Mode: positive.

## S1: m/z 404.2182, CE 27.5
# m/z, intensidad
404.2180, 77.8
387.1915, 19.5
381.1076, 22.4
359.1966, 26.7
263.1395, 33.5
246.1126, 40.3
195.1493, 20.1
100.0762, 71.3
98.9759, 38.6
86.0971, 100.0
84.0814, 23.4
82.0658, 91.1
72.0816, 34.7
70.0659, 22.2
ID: Mass differences fit NH3 to 387.1915, CH3NO to 359.1966. Ion C21H30N3O5+, likely [M+H]+ of C21H29N3O5; structure open.

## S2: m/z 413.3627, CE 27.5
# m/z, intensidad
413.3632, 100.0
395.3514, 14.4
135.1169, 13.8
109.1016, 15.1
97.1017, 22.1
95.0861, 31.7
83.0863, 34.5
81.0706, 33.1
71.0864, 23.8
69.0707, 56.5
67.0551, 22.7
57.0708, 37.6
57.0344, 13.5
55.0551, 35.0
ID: The ion is C25H49O4+.

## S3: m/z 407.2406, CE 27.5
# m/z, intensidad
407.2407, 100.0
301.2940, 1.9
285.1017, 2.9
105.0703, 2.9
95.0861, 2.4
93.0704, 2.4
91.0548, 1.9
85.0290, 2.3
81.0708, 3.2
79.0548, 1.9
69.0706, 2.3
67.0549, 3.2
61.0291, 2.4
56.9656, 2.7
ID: By mass alone: 105.0703 C8H9+, 67.0549 C5H7+, 61.0291 C2H5O2+.

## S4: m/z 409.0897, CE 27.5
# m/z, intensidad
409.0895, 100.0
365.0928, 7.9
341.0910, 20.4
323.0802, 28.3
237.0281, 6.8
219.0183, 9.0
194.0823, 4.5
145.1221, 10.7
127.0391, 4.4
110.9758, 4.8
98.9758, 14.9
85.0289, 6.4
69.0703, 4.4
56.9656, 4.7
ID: By mass alone: 127.0391 C6H7O3+, 85.0289 C4H5O2+, 69.0703 C5H9+.

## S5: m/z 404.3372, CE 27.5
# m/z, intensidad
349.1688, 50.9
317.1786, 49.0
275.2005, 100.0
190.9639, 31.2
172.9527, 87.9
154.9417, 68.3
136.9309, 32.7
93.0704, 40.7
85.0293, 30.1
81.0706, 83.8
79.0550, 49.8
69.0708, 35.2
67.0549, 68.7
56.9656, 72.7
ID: By mass alone: 81.0706 C6H9+, 79.0550 C6H7+, 67.0549 C5H7+.

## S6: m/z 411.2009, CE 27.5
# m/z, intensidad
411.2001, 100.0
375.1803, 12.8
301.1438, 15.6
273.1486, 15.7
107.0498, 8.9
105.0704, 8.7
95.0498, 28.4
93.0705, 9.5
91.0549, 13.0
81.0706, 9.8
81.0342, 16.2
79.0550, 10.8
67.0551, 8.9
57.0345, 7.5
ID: Mass differences fit 2 H2O to 375.1803. By mass alone: 95.0498 C6H7O+, 91.0549 C7H7+, 81.0342 C5H5O+. Commonly read as 91.0549 (benzyl or tropylium), though other structures fit. Candidate ion formulas, none certain: C21H31O8+ (score 0.88, explains 91%). The first would be C21H30O8 as [M+H]+. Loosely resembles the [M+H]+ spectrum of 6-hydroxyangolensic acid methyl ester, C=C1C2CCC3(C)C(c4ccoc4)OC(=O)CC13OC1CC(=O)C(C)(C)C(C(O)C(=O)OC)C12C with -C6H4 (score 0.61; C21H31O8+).

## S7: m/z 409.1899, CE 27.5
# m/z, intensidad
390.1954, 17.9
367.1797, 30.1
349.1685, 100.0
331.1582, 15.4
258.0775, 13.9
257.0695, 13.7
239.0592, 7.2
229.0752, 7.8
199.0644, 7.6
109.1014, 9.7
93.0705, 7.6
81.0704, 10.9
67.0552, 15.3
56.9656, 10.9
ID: Mass differences fit C2H2O to 367.1797, C2H4O2 to 349.1685. By mass alone: 109.1014 C8H13+, 93.0705 C7H9+, 81.0704 C6H9+.

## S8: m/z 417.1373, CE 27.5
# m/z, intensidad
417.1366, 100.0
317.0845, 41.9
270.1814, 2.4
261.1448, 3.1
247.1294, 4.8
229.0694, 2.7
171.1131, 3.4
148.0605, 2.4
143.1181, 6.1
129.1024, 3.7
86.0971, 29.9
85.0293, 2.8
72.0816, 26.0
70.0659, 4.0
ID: By mass alone: 143.1181 C7H15N2O+, 129.1024 C6H13N2O+, 86.0971 C5H12N+. Commonly read as 86.0971 (leucine or isoleucine immonium), though other structures fit.

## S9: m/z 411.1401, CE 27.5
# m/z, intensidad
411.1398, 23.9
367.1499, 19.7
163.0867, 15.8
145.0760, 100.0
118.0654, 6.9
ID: Mass differences fit CO2 to 367.1499. By mass alone: 145.0760 C9H9N2+, 118.0654 C8H8N+. Candidate ion formulas, none certain: C18H23N2O9+ (score 0.86, explains 93%). The first would be C18H22N2O9 as [M+H]+.

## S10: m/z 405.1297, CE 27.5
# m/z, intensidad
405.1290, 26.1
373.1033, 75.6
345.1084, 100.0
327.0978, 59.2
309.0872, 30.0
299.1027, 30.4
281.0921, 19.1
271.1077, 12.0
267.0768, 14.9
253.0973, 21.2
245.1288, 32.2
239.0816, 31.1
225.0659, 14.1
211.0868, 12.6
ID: Mass differences fit CH4O to 373.1033, C2H4O2 to 345.1084, C6H12O6 to 225.0659. Ion C19H21N2O8+, likely [M+H]+ of C19H20N2O8; structure open.

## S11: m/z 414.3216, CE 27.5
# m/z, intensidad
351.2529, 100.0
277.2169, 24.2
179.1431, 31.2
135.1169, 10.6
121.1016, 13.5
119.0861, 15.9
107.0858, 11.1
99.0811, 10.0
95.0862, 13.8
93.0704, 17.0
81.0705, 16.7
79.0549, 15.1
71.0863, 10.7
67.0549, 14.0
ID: Ion C23H44NO5+, likely [M+NH4]+ of C23H40O5; structure open.

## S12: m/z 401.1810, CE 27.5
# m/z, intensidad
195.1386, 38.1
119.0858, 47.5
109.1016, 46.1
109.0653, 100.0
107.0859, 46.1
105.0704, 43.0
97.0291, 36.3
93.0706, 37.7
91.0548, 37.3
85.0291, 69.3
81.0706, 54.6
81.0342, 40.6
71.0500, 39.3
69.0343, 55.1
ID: By mass alone: 109.0653 C7H9O+, 85.0291 C4H5O2+, 81.0706 C6H9+.

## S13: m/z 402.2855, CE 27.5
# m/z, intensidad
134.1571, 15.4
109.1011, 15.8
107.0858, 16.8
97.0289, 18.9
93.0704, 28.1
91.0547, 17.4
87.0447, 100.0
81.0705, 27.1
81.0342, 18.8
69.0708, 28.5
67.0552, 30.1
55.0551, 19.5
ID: Best ion formula, uncertain: C21H40NO6+.

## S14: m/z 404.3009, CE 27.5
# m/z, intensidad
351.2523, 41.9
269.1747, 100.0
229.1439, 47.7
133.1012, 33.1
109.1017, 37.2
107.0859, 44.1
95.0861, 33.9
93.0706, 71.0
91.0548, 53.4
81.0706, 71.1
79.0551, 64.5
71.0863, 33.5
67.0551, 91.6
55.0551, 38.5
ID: Ion C21H42NO6+, likely [M+NH4]+ of C21H38O6; structure open.

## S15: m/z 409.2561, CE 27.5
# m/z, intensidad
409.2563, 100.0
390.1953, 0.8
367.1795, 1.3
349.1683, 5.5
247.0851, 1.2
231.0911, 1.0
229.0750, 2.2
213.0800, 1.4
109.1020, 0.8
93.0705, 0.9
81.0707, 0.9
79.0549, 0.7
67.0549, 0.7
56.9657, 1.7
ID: By mass alone: 109.1020 C8H13+, 93.0705 C7H9+, 67.0549 C5H7+.

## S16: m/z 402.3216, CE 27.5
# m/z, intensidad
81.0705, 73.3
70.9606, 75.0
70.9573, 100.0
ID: Best ion formula, uncertain: C22H44NO5+. Some main peaks are unassigned, so the spectrum may be mixed.

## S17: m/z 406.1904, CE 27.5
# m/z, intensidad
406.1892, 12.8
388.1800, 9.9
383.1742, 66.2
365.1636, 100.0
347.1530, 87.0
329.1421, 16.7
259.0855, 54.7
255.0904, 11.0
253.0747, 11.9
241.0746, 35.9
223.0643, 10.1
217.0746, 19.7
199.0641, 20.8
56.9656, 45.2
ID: Reads as metal adduct ion.

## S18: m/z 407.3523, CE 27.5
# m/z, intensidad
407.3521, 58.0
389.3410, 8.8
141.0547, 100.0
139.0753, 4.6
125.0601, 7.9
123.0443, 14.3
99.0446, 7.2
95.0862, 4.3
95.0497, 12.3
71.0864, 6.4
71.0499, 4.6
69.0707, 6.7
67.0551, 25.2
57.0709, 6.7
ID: Ion C26H47O3+, likely [M+H]+ of C26H46O3; structure open.
Structure candidates for C26H46O3 [M+H]+, most likely first: 2-heptadecyl-4-hydroxy-2,3,4,6,7,8-hexahydrochromen-5-one, CCCCCCCCCCCCCCCCCC1CC(O)C2=C(CCCC2=O)O1: 11%; CC(C)CCCC(C)CCCC(C)CCCC1(C)CCC2=C(CCC(O)C2=O)O1 (in silico): 7%; 3-henicos-1-enyloxane-2,6-dione, CCCCCCCCCCCCCCCCCCCC=CC1CCC(=O)OC1=O: 3%; none of these: 79%

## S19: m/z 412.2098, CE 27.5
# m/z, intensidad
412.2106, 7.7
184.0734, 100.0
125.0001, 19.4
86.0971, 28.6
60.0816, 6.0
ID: Tentatively the lipid LPC 9:1;O (C17H34NO8P, [M+H]+).

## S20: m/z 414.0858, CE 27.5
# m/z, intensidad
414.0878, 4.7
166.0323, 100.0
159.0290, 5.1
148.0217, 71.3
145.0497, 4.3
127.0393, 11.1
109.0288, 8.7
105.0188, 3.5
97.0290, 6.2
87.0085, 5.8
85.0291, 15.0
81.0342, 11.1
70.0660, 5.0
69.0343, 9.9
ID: By mass alone: 127.0393 C6H7O3+, 85.0291 C4H5O2+, 81.0342 C5H5O+. Candidate ion formulas, none certain: C17H20NO9S+ (score 0.88, explains 84%).

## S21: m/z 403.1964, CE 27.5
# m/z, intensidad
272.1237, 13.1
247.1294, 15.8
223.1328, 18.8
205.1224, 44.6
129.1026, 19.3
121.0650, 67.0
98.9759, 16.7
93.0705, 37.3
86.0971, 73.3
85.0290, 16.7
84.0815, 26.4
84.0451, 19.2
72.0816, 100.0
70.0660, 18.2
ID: Mass differences fit C6H12O6 to 223.1328. By mass alone: 121.0650 C8H9O+, 93.0705 C7H9+, 86.0971 C5H12N+. Commonly read as 86.0971 (leucine or isoleucine immonium), though other structures fit.

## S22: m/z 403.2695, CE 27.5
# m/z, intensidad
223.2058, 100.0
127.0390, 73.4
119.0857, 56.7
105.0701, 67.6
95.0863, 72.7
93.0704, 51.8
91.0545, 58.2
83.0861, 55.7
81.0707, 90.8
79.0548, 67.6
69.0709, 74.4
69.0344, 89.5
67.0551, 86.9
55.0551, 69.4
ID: Mass differences fit C6H12O6 to 223.2058. By mass alone: 127.0390 C6H7O3+, 95.0863 C7H11+, 79.0548 C6H7+.

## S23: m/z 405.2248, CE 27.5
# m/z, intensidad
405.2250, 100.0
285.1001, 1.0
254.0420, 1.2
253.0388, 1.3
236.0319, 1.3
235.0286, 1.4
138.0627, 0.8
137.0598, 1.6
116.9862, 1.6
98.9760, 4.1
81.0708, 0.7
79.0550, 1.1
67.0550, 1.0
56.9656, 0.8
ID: By mass alone: 79.0550 C6H7+.

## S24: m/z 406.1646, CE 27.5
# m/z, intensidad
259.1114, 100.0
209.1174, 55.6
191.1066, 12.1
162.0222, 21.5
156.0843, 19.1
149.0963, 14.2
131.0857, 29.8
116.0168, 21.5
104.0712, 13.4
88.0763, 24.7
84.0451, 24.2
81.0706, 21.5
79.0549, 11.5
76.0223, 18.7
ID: By mass alone: 131.0857 C10H11+, 88.0763 C4H10NO+, 84.0451 C4H6NO+. Commonly read as 84.0451 (glutamate or glutamine fragment), though other structures fit. Candidate ion formulas, none certain: C16H28N3O7S+ (score 0.49, explains 96%).

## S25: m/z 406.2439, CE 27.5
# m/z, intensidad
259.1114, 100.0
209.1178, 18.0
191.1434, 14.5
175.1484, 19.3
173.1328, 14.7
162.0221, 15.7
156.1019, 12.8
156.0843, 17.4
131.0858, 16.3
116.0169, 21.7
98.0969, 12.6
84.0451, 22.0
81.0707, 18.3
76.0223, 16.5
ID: By mass alone: 173.1328 C13H17+, 131.0858 C10H11+, 84.0451 C4H6NO+. Commonly read as 84.0451 (glutamate or glutamine fragment), though other structures fit.

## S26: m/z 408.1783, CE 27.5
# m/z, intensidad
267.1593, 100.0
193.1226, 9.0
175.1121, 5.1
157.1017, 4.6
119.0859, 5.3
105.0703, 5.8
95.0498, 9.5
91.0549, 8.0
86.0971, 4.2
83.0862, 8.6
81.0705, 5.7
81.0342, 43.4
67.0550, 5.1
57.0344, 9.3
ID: Mass differences fit C2H8NO4P to 267.1593. Best ion formula, uncertain: C17H31NO8P+.

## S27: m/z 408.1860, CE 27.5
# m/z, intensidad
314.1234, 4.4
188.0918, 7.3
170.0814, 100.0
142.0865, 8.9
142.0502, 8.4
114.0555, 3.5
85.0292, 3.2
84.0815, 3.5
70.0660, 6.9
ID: Ion C17H30NO10+, likely [M+H]+ of C17H29NO10; structure open.
Structure candidates for C17H29NO10 [M+H]+, most likely first: C=CCOC1OC(CO)C(OC2OC(CO)C(O)C(O)C2O)CC1NC(C)=O: 28%; C=CCOC1OC(CO)CC(OC2OC(CO)C(O)C(O)C2O)C1NC(C)=O: 16%; COCC(OC(C)=O)C(OC)C(OC(C)=O)C(O)(COC(C)=O)N(C)C(C)=O: 4%; none of these: 52%

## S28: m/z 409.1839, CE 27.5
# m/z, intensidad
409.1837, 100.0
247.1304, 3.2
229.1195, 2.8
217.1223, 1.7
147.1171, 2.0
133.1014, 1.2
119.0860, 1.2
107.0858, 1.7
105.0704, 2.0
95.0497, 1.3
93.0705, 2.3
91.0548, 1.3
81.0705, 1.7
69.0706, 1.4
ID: By mass alone: 147.1171 C11H15+, 105.0704 C8H9+, 93.0705 C7H9+.

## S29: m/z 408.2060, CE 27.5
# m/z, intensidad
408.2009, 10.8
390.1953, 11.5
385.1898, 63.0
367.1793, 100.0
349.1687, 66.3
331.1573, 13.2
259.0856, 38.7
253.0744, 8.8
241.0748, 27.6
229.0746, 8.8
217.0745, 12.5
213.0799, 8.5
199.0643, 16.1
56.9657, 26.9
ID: Reads as metal adduct ion.

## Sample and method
Organism listed for the study: Calystegia hederacea
Instrument: Q Exactive
Title: Reference metabolome of Calystegia hederacea, several tissues, redundant spectra removed
